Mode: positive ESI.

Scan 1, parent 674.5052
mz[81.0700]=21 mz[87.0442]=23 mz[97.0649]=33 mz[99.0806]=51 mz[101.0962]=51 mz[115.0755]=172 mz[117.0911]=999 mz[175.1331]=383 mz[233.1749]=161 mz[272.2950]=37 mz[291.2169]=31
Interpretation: Likely PPG (11), CC(O)COC(C)COC(C)COC(C)COC(C)COC(C)COC(C)COC(C)COC(C)COC(C)COC(C)CO (C33H68O12, [M+NH4]+). Likely class: Organooxygen compounds. Confidence 0.71. Eluted at 9.7 min.
Peaks: 99.0806 C6H11O+ | 101.0962 C6H13O+ | 115.0755 C6H11O2+ | 117.0911 C6H13O2+ | 175.1331 C9H19O3+ | 233.1749 C12H25O4+
Chance of each structure for C33H68O12 [M+NH4]+: PPG (11), CC(O)COC(C)COC(C)COC(C)COC(C)COC(C)COC(C)COC(C)COC(C)COC(C)COC(C)CO, p=0.71 | not listed, p=0.29

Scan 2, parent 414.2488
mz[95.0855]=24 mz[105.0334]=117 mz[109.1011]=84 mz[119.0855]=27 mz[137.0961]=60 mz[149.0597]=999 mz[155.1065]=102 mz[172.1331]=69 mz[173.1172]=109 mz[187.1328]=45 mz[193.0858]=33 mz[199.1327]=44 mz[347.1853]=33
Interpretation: Ion C21H36NO7+, likely [M+NH4]+ of C21H32O7; structure open. Confidence 0.88. Eluted at 9.7 min.
Peaks: 105.0334 C7H5O+ | 109.1011 C8H13+ | 137.0961 C9H13O+ | 149.0597 C9H9O2+ | 155.1065 C9H15O2+ | 172.1331 C9H18NO2+ | 173.1172 C9H17O3+ | 187.1328 C10H19O3+ | 199.1327 C11H19O3+

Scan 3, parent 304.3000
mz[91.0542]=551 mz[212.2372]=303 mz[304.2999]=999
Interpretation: [M]+ of C21H38N: Benzododecinium, CCCCCCCCCCCC[N+](C)(C)Cc1ccccc1, or an isomer much like it. Likely class: Benzene and substituted derivatives. Confidence 0.97. Eluted at 9.8 min.
Peaks: 91.0542 C7H7+ | 212.2372 C14H30N+ (loss of C7H8) | 304.2999 C21H38N+ precursor
Chance of each structure for C21H38N [M]+: Benzododecinium, CCCCCCCCCCCC[N+](C)(C)Cc1ccccc1, p=0.97 | not listed, p=0.03

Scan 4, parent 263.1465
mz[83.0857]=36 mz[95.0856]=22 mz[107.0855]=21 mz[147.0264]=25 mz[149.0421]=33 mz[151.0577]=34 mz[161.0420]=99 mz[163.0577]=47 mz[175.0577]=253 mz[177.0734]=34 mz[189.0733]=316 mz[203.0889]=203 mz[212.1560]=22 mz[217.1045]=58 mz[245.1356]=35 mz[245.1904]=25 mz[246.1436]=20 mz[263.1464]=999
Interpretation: Ion C16H23OS+, likely [M+H]+ of C16H22OS; structure open. Confidence 0.81. Eluted at 9.8 min.
Peaks: 83.0857 C6H11+ | 95.0856 C7H11+ | 107.0855 C8H11+ | 147.0264 C9H7S+ | 149.0421 C9H9S+ | 151.0577 C9H11S+ | 161.0420 C10H9S+ | 163.0577 C10H11S+ | 175.0577 C11H11S+ (loss of C5H12O) | 177.0734 C11H13S+ (loss of C5H10O) | 189.0733 C12H13S+ (loss of C4H10O) | 203.0889 C13H15S+ (loss of C3H8O) | 217.1045 C14H17S+ (loss of C2H6O) | 245.1356 C16H21S+ (loss of H2O) | 263.1464 C16H23OS+ precursor
Chance of each structure for C16H22OS [M+H]+: CC1(C)CCCC2(C)c3ccccc3S(=O)CC12 (in silico), p=0.11 | not listed, p=0.89

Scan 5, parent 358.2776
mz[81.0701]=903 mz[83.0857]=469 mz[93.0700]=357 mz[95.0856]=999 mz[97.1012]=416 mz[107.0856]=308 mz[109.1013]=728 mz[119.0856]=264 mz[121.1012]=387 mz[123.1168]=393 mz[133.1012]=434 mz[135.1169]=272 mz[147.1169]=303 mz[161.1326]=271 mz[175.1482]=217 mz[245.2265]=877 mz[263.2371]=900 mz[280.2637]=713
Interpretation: Candidate ion formulas, none certain: C20H40NO2S+ (score 0.85, explains 97%). The first would be C20H39NO2S as [M+H]+. If C20H40NO2S+: assigned ions: 280.2637 C18H34NO+, 263.2371 C18H31O+, 245.2265 C18H29+, 175.1482 C13H19+, 161.1326 C12H17+, 147.1169 C11H15+, 135.1169 C10H15+, 133.1012 C10H13+, 123.1168 C9H15+, 121.1012 C9H13+, 119.0856 C9H11+, 109.1013 C8H13+, 107.0856 C8H11+, 97.1012 C7H13+, 95.0856 C7H11+, 93.0700 C7H9+, 83.0857 C6H11+, 81.0701 C6H9+. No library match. Eluted at 9.9 min.

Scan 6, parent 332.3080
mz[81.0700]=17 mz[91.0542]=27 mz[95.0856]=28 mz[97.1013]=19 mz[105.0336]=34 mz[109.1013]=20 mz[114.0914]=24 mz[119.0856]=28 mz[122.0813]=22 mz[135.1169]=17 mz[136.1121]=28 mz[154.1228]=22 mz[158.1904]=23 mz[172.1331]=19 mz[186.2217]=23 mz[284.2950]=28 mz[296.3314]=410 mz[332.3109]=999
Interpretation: Mass differences fit HCl to 296.3314. By mass alone: 158.1904 C10H24N+, 136.1121 C9H14N+, 122.0813 C4H12NO3+, 119.0856 C9H11+, 114.0914 C6H12NO+, 95.0856 C7H11+, 91.0542 C7H7+. No formula scored well. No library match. Eluted at 9.9 min.

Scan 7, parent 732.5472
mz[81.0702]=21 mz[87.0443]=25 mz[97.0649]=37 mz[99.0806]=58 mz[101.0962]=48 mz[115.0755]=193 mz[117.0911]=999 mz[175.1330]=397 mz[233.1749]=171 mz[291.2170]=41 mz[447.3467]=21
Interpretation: Tentatively PPG (12), CC(O)COC(C)COC(C)COC(C)COC(C)COC(C)COC(C)COC(C)COC(C)COC(C)COC(C)COC(C)CO (C36H74O13, [M+NH4]+). Confidence 0.68. Eluted at 9.9 min.
Peaks: 99.0806 C6H11O+ | 101.0962 C6H13O+ | 115.0755 C6H11O2+ | 117.0911 C6H13O2+ | 175.1330 C9H19O3+ | 233.1749 C12H25O4+ | 291.2170 C15H31O5+
Chance of each structure for C36H74O13 [M+NH4]+: PPG (12), CC(O)COC(C)COC(C)COC(C)COC(C)COC(C)COC(C)COC(C)COC(C)COC(C)COC(C)COC(C)CO, p=0.68 | OCCCOCCCOCCCOCCCOCCCOCCCOCCCOCCCOCCCOCCCOCCCOCCCO, p=0.05 | not listed, p=0.27

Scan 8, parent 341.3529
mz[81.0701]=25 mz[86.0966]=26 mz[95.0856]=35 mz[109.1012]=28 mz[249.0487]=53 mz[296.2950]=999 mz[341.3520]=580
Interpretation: [M+H]+ of C21H44N2O; a weak lead is N-[3-(dimethylamino)propyl]hexadecanamide, CCCCCCCCCCCCCCCC(=O)NCCCN(C)C or something close to it. Confidence 0.57. Eluted at 10.0 min.
Peaks: 296.2950 C19H38NO+ (loss of C2H7N) | 341.3520 C21H45N2O+ precursor
Chance of each structure for C21H44N2O [M+H]+: N-[3-(dimethylamino)propyl]hexadecanamide, CCCCCCCCCCCCCCCC(=O)NCCCN(C)C, p=0.57 | not listed, p=0.43

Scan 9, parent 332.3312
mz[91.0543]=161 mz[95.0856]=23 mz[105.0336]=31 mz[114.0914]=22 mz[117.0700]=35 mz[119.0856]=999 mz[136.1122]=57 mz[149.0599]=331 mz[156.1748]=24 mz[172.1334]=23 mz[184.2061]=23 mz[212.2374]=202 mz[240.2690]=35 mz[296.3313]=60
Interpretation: By mass alone: 136.1122 C9H14N+, 119.0856 C9H11+, 91.0543 C7H7+. Commonly read as 91.0543 (benzyl or tropylium), though other structures fit. No formula scored well. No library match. Eluted at 10.0 min.

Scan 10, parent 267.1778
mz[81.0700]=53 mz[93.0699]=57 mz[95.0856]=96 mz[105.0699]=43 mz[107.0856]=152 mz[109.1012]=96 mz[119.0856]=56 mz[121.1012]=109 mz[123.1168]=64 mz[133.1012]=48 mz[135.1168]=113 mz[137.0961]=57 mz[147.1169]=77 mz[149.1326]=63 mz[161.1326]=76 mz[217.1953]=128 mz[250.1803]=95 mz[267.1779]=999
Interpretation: Ion formula probably C16H27OS+. A better scan would help confirm this. Confidence 0.81. Eluted at 10.0 min.
Peaks: 81.0700 C6H9+ | 93.0699 C7H9+ | 95.0856 C7H11+ | 105.0699 C8H9+ | 107.0856 C8H11+ | 109.1012 C8H13+ | 119.0856 C9H11+ | 121.1012 C9H13+ | 123.1168 C9H15+ | 133.1012 C10H13+ | 135.1168 C10H15+ | 137.0961 C9H13O+ | 147.1169 C11H15+ | 149.1326 C11H17+ | 161.1326 C12H17+ | 217.1953 C16H25+ (loss of H2OS) | 267.1779 C16H27OS+ precursor

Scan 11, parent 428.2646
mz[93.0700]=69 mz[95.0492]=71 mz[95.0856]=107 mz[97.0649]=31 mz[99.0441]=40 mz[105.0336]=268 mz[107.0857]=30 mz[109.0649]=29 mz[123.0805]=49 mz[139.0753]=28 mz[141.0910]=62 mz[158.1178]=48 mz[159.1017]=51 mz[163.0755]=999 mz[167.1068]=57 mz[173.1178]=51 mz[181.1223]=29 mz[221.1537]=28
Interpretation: Ion formula probably C22H38NO7+. A better scan would help confirm this. Confidence 0.71. Eluted at 10.0 min.
Peaks: 93.0700 C7H9+ | 95.0492 C6H7O+ | 95.0856 C7H11+ | 105.0336 C7H5O+ | 123.0805 C8H11O+ | 141.0910 C8H13O2+ | 158.1178 C8H16NO2+ | 159.1017 C8H15O3+ | 163.0755 C10H11O2+ | 167.1068 C10H15O2+ | 173.1178 C9H17O3+

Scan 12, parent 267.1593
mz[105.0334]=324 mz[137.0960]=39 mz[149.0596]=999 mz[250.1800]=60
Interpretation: Tentatively 2-(2-butoxyethoxy)ethyl benzoate, CCCCOCCOCCOC(=O)c1ccccc1 (C15H22O4, [M+H]+). Likely class: Benzene and substituted derivatives. Confidence 0.70. Eluted at 10.1 min.
Peaks: 105.0334 C7H5O+ | 149.0596 C9H9O2+
Chance of each structure for C15H22O4 [M+H]+: 2-(2-butoxyethoxy)ethyl benzoate, CCCCOCCOCCOC(=O)c1ccccc1, p=0.70 | not listed, p=0.30

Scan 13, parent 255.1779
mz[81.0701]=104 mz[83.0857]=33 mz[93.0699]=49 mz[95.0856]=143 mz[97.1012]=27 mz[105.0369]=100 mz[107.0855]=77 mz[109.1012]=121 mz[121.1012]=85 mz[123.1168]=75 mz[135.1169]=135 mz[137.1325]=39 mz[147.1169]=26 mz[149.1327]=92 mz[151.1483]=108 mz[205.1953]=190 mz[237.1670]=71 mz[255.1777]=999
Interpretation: Ion formula probably C15H27OS+. Confidence 0.76. Eluted at 10.1 min.
Peaks: 81.0701 C6H9+ | 83.0857 C6H11+ | 93.0699 C7H9+ | 95.0856 C7H11+ | 97.1012 C7H13+ | 105.0369 C4H9OS+ | 107.0855 C8H11+ | 109.1012 C8H13+ | 121.1012 C9H13+ | 123.1168 C9H15+ | 135.1169 C10H15+ | 137.1325 C10H17+ | 147.1169 C11H15+ | 149.1327 C11H17+ | 151.1483 C11H19+ | 205.1953 C15H25+ (loss of H2OS) | 237.1670 C15H25S+ (loss of H2O) | 255.1777 C15H27OS+ precursor

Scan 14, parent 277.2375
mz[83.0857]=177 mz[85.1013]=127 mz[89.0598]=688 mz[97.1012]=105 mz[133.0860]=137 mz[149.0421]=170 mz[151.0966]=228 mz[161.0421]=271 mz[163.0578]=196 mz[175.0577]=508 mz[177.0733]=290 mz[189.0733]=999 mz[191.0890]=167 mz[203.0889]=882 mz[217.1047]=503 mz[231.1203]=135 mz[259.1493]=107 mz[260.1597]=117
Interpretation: Ion C15H33O4+, likely [M+H]+ of C15H32O4; structure open. Eluted at 10.1 min.

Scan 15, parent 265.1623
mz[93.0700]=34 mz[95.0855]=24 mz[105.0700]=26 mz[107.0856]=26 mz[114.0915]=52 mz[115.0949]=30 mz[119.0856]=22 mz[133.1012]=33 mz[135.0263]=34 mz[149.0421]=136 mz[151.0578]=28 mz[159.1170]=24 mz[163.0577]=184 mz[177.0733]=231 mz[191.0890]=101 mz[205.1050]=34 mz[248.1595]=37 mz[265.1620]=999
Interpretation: Ion formula probably C16H25OS+. Confidence 0.89. Eluted at 10.2 min.
Peaks: 93.0700 C7H9+ | 95.0855 C7H11+ | 105.0700 C8H9+ | 107.0856 C8H11+ | 119.0856 C9H11+ | 133.1012 C10H13+ | 135.0263 C8H7S+ | 149.0421 C9H9S+ | 151.0578 C9H11S+ | 159.1170 C12H15+ | 163.0577 C10H11S+ | 177.0733 C11H13S+ (loss of C5H12O) | 191.0890 C12H15S+ (loss of C4H10O) | 205.1050 C13H17S+ (loss of C3H8O) | 248.1595 C16H24S+• | 265.1620 C16H25OS+ precursor

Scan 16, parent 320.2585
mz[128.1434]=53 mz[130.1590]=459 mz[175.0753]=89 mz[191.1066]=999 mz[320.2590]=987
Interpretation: Ion formula probably C20H34NO2+. A better scan would help confirm this. Confidence 0.70. Eluted at 10.2 min.
Peaks: 128.1434 C8H18N+ | 130.1590 C8H20N+ | 175.0753 C11H11O2+ | 191.1066 C12H15O2+ | 320.2590 C20H34NO2+ precursor

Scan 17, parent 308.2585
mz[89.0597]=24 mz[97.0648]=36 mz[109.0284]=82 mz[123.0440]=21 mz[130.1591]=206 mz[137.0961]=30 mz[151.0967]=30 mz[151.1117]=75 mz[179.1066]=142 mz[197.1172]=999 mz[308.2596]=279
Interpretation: Ion formula probably C19H34NO2+. A better scan would help confirm this. Much of the strong signal is not assigned to this ion. Eluted at 10.2 min.

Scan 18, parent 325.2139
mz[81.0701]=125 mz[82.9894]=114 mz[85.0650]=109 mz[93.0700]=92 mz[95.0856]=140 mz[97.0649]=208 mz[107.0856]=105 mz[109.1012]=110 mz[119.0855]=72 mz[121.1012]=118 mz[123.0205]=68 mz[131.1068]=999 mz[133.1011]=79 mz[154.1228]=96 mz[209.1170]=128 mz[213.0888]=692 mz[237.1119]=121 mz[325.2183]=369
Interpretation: By mass alone: 154.1228 C9H16NO+, 133.1011 C10H13+, 131.1068 C7H15O2+, 121.1012 C9H13+, 119.0855 C9H11+, 109.1012 C8H13+, 107.0856 C8H11+, 97.0649 C6H9O+, 95.0856 C7H11+, 93.0700 C7H9+, 85.0650 C5H9O+, 81.0701 C6H9+. Candidate ion formulas, none certain: C15H34O5P+ (score 0.15, explains 80%). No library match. Eluted at 10.2 min.

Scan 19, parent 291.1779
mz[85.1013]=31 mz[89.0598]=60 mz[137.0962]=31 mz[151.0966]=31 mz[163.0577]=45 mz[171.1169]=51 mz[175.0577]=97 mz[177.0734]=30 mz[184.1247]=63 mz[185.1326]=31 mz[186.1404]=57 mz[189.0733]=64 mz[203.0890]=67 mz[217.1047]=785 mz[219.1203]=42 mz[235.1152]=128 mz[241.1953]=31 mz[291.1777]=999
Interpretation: Ion formula probably C18H27OS+. Confidence 0.63. Eluted at 10.3 min.
Peaks: 163.0577 C10H11S+ | 171.1169 C13H15+ | 175.0577 C11H11S+ | 189.0733 C12H13S+ | 203.0890 C13H15S+ (loss of C5H12O) | 217.1047 C14H17S+ (loss of C4H10O) | 219.1203 C14H19S+ (loss of C4H8O) | 235.1152 C14H19OS+ (loss of C4H8) | 291.1777 C18H27OS+ precursor

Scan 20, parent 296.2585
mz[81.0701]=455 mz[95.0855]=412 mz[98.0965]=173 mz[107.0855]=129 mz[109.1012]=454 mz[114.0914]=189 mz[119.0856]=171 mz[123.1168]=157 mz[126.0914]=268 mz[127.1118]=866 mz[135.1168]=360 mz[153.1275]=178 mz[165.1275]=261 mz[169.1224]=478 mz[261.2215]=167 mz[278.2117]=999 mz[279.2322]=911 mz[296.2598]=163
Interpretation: Composition C18H34NO2+; not identified further. Confidence 0.98. Eluted at 10.3 min.
Peaks: 81.0701 C6H9+ | 95.0855 C7H11+ | 98.0965 C6H12N+ | 107.0855 C8H11+ | 109.1012 C8H13+ | 114.0914 C6H12NO+ | 119.0856 C9H11+ | 123.1168 C9H15+ | 126.0914 C7H12NO+ | 127.1118 C8H15O+ | 135.1168 C10H15+ | 153.1275 C10H17O+ | 165.1275 C11H17O+ | 169.1224 C10H17O2+ | 261.2215 C18H29O+ (loss of H2O + NH3) | 279.2322 C18H31O2+ (loss of NH3) | 296.2598 C18H34NO2+ precursor

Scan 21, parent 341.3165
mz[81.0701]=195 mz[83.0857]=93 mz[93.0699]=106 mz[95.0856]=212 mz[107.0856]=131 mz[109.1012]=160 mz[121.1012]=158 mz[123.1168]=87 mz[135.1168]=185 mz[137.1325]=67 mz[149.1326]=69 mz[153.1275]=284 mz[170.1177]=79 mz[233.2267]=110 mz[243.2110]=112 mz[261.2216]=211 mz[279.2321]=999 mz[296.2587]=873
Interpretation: Ion formula probably C20H41N2O2+. This ion alone may not settle the call. Confidence 0.53. Eluted at 10.4 min.
Peaks: 81.0701 C6H9+ | 83.0857 C6H11+ | 93.0699 C7H9+ | 95.0856 C7H11+ | 107.0856 C8H11+ | 109.1012 C8H13+ | 121.1012 C9H13+ | 123.1168 C9H15+ | 135.1168 C10H15+ | 137.1325 C10H17+ | 149.1326 C11H17+ | 153.1275 C10H17O+ | 170.1177 C9H16NO2+ | 233.2267 C17H29+ | 296.2587 C18H34NO2+ (loss of C2H7N)

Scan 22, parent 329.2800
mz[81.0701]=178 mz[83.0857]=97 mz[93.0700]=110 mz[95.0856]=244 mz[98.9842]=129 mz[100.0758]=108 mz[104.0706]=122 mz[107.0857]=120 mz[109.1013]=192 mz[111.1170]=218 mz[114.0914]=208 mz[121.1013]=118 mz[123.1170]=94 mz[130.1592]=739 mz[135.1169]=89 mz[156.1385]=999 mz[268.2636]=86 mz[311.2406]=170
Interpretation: Candidate ion formulas, none certain: C18H37N2O3+ (score 0.62, explains 91%). The first would be C18H36N2O3 as [M+H]+. If C18H37N2O3+: fragment formulas: 268.2636 C17H34NO+, 156.1385 C9H18NO+, 135.1169 C10H15+, 130.1592 C8H20N+, 123.1170 C9H15+, 121.1013 C9H13+, 114.0914 C6H12NO+, 111.1170 C8H15+, 109.1013 C8H13+, 107.0857 C8H11+, 104.0706 C4H10NO2+, 100.0758 C5H10NO+, 95.0856 C7H11+, 93.0700 C7H9+, 83.0857 C6H11+, 81.0701 C6H9+. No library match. Eluted at 10.4 min.

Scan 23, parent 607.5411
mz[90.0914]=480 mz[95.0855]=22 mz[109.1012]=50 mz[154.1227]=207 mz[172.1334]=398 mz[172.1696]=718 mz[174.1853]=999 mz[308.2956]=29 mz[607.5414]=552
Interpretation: Candidate ion formulas, none certain: C37H71N2O4+ (score 0.79, explains 100%). If C37H71N2O4+: main product ions: 174.1853 C10H24NO+, 172.1696 C10H22NO+, 172.1334 C9H18NO2+, 154.1227 C9H16NO+, 109.1012 C8H13+, 90.0914 C4H12NO+. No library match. Eluted at 10.4 min.

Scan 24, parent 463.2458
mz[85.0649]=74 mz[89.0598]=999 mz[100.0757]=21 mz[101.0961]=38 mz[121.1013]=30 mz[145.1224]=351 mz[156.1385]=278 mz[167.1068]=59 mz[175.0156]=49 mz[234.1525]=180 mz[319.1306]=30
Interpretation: Ion C22H40O8P+, likely [M+H]+ of C22H39O8P; structure open. Confidence 0.86. Eluted at 10.4 min.
Peaks: 85.0649 C5H9O+ | 89.0598 C4H9O2+ | 145.1224 C8H17O2+ | 167.1068 C10H15O2+ | 175.0156 C6H8O4P+
Chance of each structure for C22H39O8P [M+H]+: CCCCOCCOCCOP(=O)(OCCOCCOCCCC)Oc1ccccc1 (in silico), p=0.21 | not listed, p=0.79

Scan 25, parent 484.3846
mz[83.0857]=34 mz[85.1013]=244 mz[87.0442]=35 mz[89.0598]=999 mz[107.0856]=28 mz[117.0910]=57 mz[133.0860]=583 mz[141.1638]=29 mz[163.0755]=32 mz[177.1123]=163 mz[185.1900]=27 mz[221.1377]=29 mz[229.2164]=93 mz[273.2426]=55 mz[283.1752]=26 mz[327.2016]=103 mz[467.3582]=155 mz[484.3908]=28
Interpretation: [M+NH4]+ of C24H50O8; a weak lead is CCCCCCCCCCOCCOCCOCCOCCOCCOCCOCCO or something close to it. Likely class: Organooxygen compounds. Confidence 0.50. Eluted at 10.4 min.
Peaks: 85.1013 C6H13+ | 89.0598 C4H9O2+ | 117.0910 C6H13O2+ | 133.0860 C6H13O3+ | 177.1123 C8H17O4+ | 229.2164 C14H29O2+ | 327.2016 C14H31O8+ | 467.3582 C24H51O8+ (loss of NH3)
Chance of each structure for C24H50O8 [M+NH4]+: CCCCCCCCCCOCCOCCOCCOCCOCCOCCOCCO, p=0.50 | not listed, p=0.50

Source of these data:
Source given for the study: environmental samples
Mass spectrometer: Q Exactive
Study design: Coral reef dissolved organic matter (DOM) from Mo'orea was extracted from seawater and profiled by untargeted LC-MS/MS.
Material: seawater DOM (PPL extract)
Setting: coral reef, Mo'orea
Method: Q Exactive LC-MS/MS, PPL extract
Data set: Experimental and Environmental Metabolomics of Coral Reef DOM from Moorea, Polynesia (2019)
